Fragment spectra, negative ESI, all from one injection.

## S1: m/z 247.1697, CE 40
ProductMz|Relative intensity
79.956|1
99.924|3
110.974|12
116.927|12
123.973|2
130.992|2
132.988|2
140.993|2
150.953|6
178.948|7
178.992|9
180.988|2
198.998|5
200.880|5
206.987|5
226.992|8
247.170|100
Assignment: Ion formula probably C16H23O2-. Another ion of the same compound would help confirm this. The spectrum may be mixed. It comes off at 441 s.

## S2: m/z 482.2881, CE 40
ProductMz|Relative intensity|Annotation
59.906|3|
78.958|12|O3P-
219.046|13|
219.073|15|
254.221|4|
285.244|100|C17H33O3- (C5H12NO5P lost)
286.249|5|
482.289|30|C22H45NO8P- (precursor)
Assignment: A weak lead: LPE 17:0;O, C22H46NO8P, [M-H]-. The spectrum may be mixed. It comes off at 437 s.

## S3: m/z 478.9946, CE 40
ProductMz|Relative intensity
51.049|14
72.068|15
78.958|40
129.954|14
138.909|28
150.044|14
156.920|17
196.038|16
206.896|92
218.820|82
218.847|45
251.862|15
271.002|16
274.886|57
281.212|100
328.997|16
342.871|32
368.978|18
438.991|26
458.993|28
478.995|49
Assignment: Likely inorganic or metal-containing ion. The spectrum may be mixed. It comes off at 439 s.

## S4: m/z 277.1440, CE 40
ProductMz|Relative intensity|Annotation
59.013|6|C2H3O2-
188.996|3|
190.992|4|
192.988|19|
196.219|3|
205.159|100|C14H21O- (C2O3 lost)
209.004|3|
216.990|5|
228.989|12|
233.154|41|C15H21O2- (CO2 lost)
236.995|4|
256.983|8|
277.144|53|C16H21O4- (precursor)
Assignment: Ion formula probably C16H21O4-. This spectrum alone may not be enough to confirm it. The spectrum may be mixed. It comes off at 440 s.

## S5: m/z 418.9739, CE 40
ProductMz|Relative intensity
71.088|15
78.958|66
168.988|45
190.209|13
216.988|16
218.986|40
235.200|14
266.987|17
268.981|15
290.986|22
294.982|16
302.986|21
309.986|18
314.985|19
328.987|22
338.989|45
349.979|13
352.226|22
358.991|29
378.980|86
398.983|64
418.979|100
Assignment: Likely inorganic or metal-containing ion. The spectrum may be mixed. It comes off at 432 s.

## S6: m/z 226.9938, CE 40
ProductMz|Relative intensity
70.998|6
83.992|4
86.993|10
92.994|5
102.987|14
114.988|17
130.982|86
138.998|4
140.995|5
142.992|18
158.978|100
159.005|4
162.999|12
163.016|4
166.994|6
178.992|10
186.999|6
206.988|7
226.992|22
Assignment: Ion formula probably C5H2F7O2-. This spectrum alone may not be enough to confirm it. Some main peaks are unassigned, so the spectrum may be mixed. The spectrum may be mixed. It comes off at 443 s.

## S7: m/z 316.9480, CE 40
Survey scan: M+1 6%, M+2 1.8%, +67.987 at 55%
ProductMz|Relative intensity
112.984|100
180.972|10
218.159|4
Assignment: Reads as salt cluster ion (C5HO6F6Na2-). It comes off at 442 s.

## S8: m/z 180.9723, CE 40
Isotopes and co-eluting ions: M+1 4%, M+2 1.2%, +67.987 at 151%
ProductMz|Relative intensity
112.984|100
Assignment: Likely inorganic or metal-containing ion. It comes off at 441 s.

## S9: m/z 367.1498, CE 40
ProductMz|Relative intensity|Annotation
231.175|7|C16H23O- (C4HNaO4 lost)
240.988|5|
278.986|5|
299.163|100|
306.982|11|
326.990|13|
346.994|15|
367.148|20|C20H24NaO5- (precursor)
Assignment: Ion formula probably C20H24NaO5-. Another ion of the same compound would help confirm this. The spectrum may be mixed. It comes off at 437 s.

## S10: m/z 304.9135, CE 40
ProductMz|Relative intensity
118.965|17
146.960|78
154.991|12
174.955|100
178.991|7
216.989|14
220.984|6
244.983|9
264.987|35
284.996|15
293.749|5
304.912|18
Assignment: Likely inorganic or metal-containing ion. The spectrum may be mixed. It comes off at 436 s.

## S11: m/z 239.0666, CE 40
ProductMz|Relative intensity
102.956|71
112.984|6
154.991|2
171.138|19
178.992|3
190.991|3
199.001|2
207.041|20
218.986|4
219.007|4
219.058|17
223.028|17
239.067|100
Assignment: Ion formula probably C10H11N2O5-. Some main peaks are unassigned, so the spectrum may be mixed. The spectrum may be mixed. It comes off at 442 s.

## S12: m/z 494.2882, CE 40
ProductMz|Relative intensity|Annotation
78.958|9|O3P-
112.985|9|
211.873|3|
279.233|7|C18H31O2-
290.950|3|
297.210|4|
297.243|100|C18H33O3- (C5H12NO5P lost)
306.867|3|
345.944|3|
494.291|30|C23H45NO8P- (precursor)
Assignment: C23H45NO8P-; most likely C23H46NO8P as [M-H]-. No structure assigned. Likely class: Glycerophospholipids. A better scan would help confirm this. The spectrum may be mixed. It comes off at 437 s.

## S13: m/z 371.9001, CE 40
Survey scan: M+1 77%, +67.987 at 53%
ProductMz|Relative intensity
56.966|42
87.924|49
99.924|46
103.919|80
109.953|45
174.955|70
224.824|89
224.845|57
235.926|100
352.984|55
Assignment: Likely inorganic or metal-containing ion. It comes off at 435 s.

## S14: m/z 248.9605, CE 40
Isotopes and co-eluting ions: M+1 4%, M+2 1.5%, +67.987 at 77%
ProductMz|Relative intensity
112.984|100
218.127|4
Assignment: Reads as salt cluster ion (C4O4F6Na-). It comes off at 433 s.

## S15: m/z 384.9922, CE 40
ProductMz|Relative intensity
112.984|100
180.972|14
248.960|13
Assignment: Likely inorganic or metal-containing ion. The spectrum may be mixed. It comes off at 442 s.

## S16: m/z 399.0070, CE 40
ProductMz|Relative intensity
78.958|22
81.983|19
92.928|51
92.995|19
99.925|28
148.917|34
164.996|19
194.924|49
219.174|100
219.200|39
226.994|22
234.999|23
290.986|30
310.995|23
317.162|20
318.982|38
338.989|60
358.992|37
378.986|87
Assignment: Likely inorganic or metal-containing ion. A better scan would help confirm this. The spectrum may be mixed. It comes off at 442 s.

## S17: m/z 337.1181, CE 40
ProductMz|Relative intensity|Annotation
62.963|98|
116.995|9|
132.978|10|
154.991|7|
166.991|6|C7H4O3P- (C8H19NaO2 lost)
172.885|20|
200.879|29|
204.989|8|
217.972|66|
228.988|8|
232.984|7|
252.989|7|
266.986|7|
268.868|20|
268.983|7|
269.131|100|C14H22O3P- (CHNaO2 lost)
270.134|8|
276.989|14|
288.991|8|
296.995|24|
316.984|18|
337.121|13|C15H23NaO5P- (precursor)
Assignment: Ion formula probably C15H23NaO5P-. Another ion of the same compound would help confirm this. The spectrum may be mixed. It comes off at 433 s.

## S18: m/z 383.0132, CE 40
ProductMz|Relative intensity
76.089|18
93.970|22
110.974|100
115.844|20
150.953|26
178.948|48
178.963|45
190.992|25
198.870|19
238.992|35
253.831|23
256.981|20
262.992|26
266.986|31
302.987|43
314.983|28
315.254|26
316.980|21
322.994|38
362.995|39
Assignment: Likely inorganic or metal-containing ion. The spectrum may be mixed. It comes off at 440 s.

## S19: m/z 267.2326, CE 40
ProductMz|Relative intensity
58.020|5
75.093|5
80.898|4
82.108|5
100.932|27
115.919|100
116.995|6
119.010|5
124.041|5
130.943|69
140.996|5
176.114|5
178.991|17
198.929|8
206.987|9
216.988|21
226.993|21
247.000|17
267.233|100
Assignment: Ion formula C17H31O2-; adduct and structure open. Possibly formed in the source. The spectrum may be mixed. It comes off at 441 s.

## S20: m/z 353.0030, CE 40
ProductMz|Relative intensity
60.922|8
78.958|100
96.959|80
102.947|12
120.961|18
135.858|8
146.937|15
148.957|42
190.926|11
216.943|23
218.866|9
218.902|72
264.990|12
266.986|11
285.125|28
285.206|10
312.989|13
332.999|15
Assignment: Likely inorganic or metal-containing ion. The spectrum may be mixed. It comes off at 440 s.

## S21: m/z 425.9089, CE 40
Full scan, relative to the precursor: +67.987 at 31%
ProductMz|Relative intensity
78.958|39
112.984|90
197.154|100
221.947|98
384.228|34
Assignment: Likely inorganic or metal-containing ion. It comes off at 435 s.

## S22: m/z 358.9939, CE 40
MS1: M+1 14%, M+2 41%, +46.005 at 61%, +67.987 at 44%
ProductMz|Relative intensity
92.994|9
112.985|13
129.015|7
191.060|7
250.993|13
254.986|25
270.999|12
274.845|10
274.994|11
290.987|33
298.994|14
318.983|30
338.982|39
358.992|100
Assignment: Likely inorganic or metal-containing ion. It comes off at 434 s.

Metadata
Sample origin: Edwardsiella tarda
MS platform: Agilent 6470A
This injection: medium: M9 minimal medium; strain: ATCC 15947; treatment: exogenous L-arginine; material: Bacterial cells; time: 5 h; sample source: Wild-type
Title: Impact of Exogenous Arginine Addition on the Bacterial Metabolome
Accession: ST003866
